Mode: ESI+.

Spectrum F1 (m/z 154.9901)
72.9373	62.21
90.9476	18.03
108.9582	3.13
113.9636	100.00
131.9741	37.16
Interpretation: Reads as inorganic or metal-containing ion. tR 8.2 min.

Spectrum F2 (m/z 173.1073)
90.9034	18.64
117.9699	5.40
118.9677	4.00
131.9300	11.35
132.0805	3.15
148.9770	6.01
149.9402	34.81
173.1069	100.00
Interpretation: Reads as inorganic or metal-containing ion. tR 8.1 min.

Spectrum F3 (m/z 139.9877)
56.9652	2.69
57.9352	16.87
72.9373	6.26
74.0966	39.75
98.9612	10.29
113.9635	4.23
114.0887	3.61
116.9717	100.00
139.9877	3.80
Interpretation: Reads as inorganic or metal-containing ion. tR 8.1 min.

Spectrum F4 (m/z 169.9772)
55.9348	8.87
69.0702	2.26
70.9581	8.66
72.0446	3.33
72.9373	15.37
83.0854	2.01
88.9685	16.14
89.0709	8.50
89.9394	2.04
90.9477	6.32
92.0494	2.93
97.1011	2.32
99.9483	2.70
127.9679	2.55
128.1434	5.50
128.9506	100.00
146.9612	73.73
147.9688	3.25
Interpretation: Reads as inorganic or metal-containing ion. tR 8.1 min.

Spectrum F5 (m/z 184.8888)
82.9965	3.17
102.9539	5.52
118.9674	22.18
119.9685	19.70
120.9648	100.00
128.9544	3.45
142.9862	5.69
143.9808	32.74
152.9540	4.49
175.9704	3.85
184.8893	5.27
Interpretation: Reads as inorganic or metal-containing ion. tR 8.2 min.

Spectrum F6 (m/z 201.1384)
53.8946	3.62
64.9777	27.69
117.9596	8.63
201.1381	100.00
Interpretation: Ion formula probably C13H17N2+. A better scan would help confirm this. tR 8.1 min.

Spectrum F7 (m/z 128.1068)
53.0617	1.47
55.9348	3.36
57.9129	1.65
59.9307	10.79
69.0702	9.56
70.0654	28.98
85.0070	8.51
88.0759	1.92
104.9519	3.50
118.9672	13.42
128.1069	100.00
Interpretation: The ion is C7H14NO+. tR 8.1 min.

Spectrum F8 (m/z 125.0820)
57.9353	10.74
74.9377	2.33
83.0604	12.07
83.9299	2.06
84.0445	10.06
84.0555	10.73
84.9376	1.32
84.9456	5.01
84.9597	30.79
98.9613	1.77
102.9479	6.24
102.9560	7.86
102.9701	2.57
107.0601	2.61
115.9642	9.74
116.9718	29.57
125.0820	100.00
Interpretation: Formula: undetermined. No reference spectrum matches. tR 8.0 min.

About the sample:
MS platform: Q Exactive
Study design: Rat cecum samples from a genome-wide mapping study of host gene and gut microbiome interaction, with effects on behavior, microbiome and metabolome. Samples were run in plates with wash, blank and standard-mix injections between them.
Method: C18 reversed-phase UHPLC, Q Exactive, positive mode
Run type: blank
Title: SEED - Rat Cecum
MassIVE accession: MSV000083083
